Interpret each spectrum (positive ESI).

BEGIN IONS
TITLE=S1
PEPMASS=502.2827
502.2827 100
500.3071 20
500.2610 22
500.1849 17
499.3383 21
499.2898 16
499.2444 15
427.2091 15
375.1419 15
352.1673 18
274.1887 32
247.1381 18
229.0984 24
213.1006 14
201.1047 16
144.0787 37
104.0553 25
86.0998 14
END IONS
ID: Best ion formula, uncertain: C26H40N5O3S+. A better scan would help confirm this. RT 4.1 min.

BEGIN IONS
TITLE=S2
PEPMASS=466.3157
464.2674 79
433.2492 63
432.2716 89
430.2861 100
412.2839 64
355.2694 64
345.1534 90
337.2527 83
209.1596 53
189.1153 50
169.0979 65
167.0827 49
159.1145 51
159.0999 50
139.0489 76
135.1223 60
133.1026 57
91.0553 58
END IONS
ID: The ion is C26H44NO6+. A better scan would help confirm this. RT 4.3 min.

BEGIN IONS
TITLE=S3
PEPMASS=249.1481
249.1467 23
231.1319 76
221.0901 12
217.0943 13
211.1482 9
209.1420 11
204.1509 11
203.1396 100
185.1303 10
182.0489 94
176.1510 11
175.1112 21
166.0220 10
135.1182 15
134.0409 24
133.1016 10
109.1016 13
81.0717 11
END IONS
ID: C15H21O3+; most likely C15H20O3 as [M+H]+. No structure assigned. Much of the strong signal is not assigned to this ion. RT 4.4 min.

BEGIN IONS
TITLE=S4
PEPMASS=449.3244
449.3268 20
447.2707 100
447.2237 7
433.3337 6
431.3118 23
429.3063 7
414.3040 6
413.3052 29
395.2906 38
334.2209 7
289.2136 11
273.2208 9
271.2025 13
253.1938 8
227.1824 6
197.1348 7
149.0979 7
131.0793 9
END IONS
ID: Best ion formula, uncertain: C27H45O5+. RT 4.2 min.

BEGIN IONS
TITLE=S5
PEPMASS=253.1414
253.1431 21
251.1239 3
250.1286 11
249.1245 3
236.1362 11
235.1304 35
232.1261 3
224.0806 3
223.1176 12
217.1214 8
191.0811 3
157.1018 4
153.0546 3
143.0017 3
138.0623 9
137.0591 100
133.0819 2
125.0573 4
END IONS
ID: Best ion formula, uncertain: C14H21O4+. A better scan would help confirm this. Estimated probability 0.85. RT 4.2 min.
Annotated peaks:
  m/z 137.0591 C8H9O2+
  m/z 217.1214 C14H17O2+ (loss of 2 H2O)
  m/z 235.1304 C14H19O3+ (loss of H2O)
  m/z 253.1431 C14H21O4+ (precursor)

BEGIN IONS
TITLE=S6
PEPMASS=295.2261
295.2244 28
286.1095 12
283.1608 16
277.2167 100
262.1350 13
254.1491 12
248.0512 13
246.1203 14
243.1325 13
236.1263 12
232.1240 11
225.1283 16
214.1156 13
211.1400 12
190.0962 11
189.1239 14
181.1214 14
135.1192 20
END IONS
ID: The ion is C18H31O3+. A better scan would help confirm this. Much of the strong signal is not assigned to this ion. RT 4.3 min.

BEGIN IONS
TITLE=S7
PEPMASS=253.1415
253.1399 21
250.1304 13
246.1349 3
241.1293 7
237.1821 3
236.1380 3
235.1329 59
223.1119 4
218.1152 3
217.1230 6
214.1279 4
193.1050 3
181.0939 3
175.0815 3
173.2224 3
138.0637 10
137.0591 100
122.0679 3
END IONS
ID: Best ion formula, uncertain: C14H21O4+. A better scan would help confirm this. Estimated probability 0.85. RT 4.2 min.
Annotated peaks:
  m/z 137.0591 C8H9O2+
  m/z 235.1329 C14H19O3+ (loss of H2O)
  m/z 253.1399 C14H21O4+ (precursor)

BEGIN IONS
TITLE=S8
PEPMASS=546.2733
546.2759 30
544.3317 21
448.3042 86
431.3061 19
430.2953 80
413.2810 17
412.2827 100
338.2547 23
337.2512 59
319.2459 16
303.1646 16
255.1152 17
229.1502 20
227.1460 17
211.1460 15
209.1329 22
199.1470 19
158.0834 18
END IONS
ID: C26H44NO9S+; most likely C26H43NO9S as [M+H]+. No structure assigned. A better scan would help confirm this. Estimated probability 0.74. RT 4.3 min.
Ranked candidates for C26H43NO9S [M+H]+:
  CC(CCC(=O)NCC(=O)O)C1CCC2C3C(OS(=O)(=O)O)CC4CC(O)CCC4(C)C3CC(O)C12C: 15%
  CC(CCC(=O)NCC(=O)O)C1CCC2C3C(O)CC4CC(OS(=O)(=O)O)CCC4(C)C3CC(O)C12C: 6%
  Cholane glycine derivative, CC(CCC(=O)NCC(=O)O)C1CCC2C3C(O)CC4CC(O)CCC4(C)C3CC(OS(=O)(=O)O)C12C: 3%
  other: 76%
Annotated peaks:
  m/z 199.1470 C15H19+
  m/z 209.1329 C16H17+
  m/z 211.1460 C16H19+
  m/z 227.1460 C13H23OS+
  m/z 255.1152 C20H15+
  m/z 337.2512 C24H33O+
  m/z 412.2827 C23H40O6+•
  m/z 430.2953 C23H44NO4S+
  m/z 448.3042 C26H42NO5+ (loss of H2O4S)
  m/z 546.2759 C26H44NO9S+ (precursor)

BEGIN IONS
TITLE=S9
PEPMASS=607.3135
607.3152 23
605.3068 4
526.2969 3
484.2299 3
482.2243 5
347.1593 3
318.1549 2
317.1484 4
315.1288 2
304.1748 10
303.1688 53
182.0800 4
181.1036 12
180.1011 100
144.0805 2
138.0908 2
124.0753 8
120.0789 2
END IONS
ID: C33H43N4O7+; most likely C33H42N4O7 as [M+H]+. No structure assigned. Estimated probability 0.87. RT 4.4 min.
Annotated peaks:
  m/z 124.0753 C7H10NO+
  m/z 180.1011 C10H14NO2+
  m/z 303.1688 C17H23N2O3+
  m/z 317.1484 C17H21N2O4+
  m/z 482.2243 C26H32N3O6+
  m/z 607.3152 C33H43N4O7+ (precursor)

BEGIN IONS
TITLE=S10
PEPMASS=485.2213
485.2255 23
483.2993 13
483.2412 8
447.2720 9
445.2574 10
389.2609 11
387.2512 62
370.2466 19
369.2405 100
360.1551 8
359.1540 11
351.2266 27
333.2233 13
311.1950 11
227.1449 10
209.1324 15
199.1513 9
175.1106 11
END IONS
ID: Best ion formula, uncertain: C24H37O8S+. A better scan would help confirm this. RT 4.2 min.

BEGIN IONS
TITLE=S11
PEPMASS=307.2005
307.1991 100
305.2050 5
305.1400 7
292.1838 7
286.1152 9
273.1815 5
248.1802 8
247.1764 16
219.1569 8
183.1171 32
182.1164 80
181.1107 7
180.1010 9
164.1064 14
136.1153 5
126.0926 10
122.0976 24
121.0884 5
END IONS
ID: Best ion formula, uncertain: C17H27N2O3+. Estimated probability 0.59. RT 4.3 min.
Annotated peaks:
  m/z 164.1064 C10H14NO+
  m/z 180.1010 C10H14NO2+
  m/z 182.1164 C10H16NO2+
  m/z 307.1991 C17H27N2O3+ (precursor)

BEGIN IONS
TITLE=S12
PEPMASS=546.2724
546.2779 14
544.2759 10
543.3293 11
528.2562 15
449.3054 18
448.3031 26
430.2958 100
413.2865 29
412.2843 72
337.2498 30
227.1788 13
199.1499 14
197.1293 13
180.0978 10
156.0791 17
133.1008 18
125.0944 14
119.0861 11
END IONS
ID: Best ion formula, uncertain: C26H44NO9S+. Likely class: Steroids and steroid derivatives. Estimated probability 0.58. RT 4.3 min.
Ranked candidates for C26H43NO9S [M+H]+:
  CC(CCC(=O)NCC(=O)O)C1CCC2C3C(OS(=O)(=O)O)CC4CC(O)CCC4(C)C3CC(O)C12C: 7%
  CC(CCC(=O)NCC(=O)O)C1CCC2C3C(O)CC4CC(OS(=O)(=O)O)CCC4(C)C3CC(O)C12C: 3%
  other: 90%
Annotated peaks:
  m/z 133.1008 C10H13+
  m/z 156.0791 C11H10N+
  m/z 199.1499 C12H23S+
  m/z 227.1788 C17H23+
  m/z 337.2498 C24H33O+
  m/z 412.2843 C23H42NO3S+
  m/z 430.2958 C23H44NO4S+
  m/z 448.3031 C26H42NO5+ (loss of H2O4S)

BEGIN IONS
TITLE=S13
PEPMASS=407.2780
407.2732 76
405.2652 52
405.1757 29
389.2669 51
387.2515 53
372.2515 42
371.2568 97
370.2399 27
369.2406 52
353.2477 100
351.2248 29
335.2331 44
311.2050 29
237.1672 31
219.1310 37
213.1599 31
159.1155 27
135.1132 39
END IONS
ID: Neutral losses: H2O to 389.2669, 2 H2O to 371.2568, 3 H2O to 353.2477. Fragments with one fitting formula: 159.1155 C12H15+. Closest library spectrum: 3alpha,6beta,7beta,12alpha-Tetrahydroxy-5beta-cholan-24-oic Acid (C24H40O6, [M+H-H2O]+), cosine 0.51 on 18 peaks; too weak to name it. RT 4.1 min.

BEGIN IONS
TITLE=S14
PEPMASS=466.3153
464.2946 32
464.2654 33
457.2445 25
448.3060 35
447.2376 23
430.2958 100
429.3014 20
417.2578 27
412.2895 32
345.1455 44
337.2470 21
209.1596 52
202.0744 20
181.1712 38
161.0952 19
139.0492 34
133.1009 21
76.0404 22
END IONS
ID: Best ion formula, uncertain: C26H44NO6+. RT 4.3 min.

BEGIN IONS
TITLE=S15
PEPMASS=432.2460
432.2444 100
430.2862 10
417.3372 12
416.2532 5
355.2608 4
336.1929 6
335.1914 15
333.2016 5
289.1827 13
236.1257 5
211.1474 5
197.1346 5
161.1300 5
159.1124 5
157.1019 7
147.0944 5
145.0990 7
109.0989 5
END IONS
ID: Best ion formula, uncertain: C21H35N3NaO5+. A better scan would help confirm this. RT 4.2 min.

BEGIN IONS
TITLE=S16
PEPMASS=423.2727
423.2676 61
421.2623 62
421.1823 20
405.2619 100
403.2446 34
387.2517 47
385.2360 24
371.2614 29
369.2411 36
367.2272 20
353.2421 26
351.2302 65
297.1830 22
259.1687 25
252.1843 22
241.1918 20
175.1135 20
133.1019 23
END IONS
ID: Neutral losses: H2O to 405.2619, 2 H2O to 387.2517, 3 H2O to 369.2411. RT 4.1 min.

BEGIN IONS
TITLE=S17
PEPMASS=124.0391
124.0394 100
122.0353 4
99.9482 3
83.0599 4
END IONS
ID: Best ion formula, uncertain: C6H6NO2+. RT 4.3 min.

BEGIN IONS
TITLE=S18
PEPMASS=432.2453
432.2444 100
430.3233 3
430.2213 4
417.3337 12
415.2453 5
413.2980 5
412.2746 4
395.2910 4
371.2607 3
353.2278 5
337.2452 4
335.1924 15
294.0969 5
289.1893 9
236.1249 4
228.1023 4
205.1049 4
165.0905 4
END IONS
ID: Best ion formula, uncertain: C21H35N3NaO5+. A better scan would help confirm this. RT 4.2 min.

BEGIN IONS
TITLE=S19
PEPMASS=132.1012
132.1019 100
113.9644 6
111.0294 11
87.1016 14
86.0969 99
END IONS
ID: Tentatively Leucine, CC(C)CC(N)C(=O)O or a related isomer (C6H13NO2, [M+H]+). Estimated probability 0.61. RT 4.2 min.
Ranked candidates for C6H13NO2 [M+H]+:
  Leucine, CC(C)CC(N)C(=O)O: 61%
  Isoleucine, CCC(C)C(N)C(=O)O: 7%
  other: 32%
Annotated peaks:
  m/z 86.0969 C5H12N+ (loss of CH2O2)
  m/z 132.1019 C6H14NO2+ (precursor)

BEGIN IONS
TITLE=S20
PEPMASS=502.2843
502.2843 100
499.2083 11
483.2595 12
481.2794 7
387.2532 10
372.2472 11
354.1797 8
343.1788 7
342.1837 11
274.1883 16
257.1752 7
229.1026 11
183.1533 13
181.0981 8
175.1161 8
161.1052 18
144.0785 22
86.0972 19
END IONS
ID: Best ion formula, uncertain: C26H40N5O3S+. A better scan would help confirm this. RT 4.3 min.

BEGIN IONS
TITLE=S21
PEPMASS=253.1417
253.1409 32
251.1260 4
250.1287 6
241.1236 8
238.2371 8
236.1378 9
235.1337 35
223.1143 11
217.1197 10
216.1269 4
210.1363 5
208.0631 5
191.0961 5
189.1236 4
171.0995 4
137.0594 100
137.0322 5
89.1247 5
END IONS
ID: Best ion formula, uncertain: C14H21O4+. Estimated probability 0.60. RT 4.2 min.
Annotated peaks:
  m/z 137.0594 C8H9O2+
  m/z 253.1409 C14H21O4+ (precursor)

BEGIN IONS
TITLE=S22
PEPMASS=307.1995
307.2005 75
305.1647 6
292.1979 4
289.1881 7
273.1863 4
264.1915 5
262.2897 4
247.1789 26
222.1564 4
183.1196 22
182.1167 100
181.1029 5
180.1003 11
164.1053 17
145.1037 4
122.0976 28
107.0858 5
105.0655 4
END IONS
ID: C17H27N2O3+; most likely C17H26N2O3 as [M+H]+. No structure assigned. Estimated probability 0.77. RT 4.3 min.
Annotated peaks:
  m/z 107.0858 C8H11+
  m/z 164.1053 C10H14NO+
  m/z 180.1003 C10H14NO2+
  m/z 182.1167 C10H16NO2+
  m/z 247.1789 C15H23N2O+ (loss of C2H4O2)
  m/z 289.1881 C17H25N2O2+ (loss of H2O)
  m/z 307.2005 C17H27N2O3+ (precursor)

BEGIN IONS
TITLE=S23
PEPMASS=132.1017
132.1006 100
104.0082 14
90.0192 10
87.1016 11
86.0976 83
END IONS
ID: The ion is C6H14NO2+. RT 4.1 min.

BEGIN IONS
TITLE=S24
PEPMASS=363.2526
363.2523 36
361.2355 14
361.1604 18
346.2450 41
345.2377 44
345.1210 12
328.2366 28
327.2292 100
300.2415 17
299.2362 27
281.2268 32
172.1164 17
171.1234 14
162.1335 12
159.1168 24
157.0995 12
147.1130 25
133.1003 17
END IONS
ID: Best ion formula, uncertain: C22H35O4+. RT 4.3 min.

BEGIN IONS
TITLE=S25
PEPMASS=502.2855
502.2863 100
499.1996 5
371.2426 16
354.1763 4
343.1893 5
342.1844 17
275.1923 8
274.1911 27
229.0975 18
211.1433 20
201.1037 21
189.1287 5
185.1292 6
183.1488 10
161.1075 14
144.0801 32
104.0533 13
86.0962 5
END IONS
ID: Fragments with one fitting formula: 144.0801 C10H10N+, 86.0962 C5H12N+. Commonly read as 86.0962 (leucine or isoleucine immonium), though other structures fit. RT 4.3 min.

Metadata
Source: Mus musculus
MS platform: maXis
Material: feces
Health: FVB, NASH driven HCC, no IgA
Genotype: Iga knockout
Time: 5 months
Method: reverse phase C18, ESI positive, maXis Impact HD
Strain: FVB
Antibiotics: none
Extract: ethanol-water (9:1)
Treatment: high-fat diet
Project: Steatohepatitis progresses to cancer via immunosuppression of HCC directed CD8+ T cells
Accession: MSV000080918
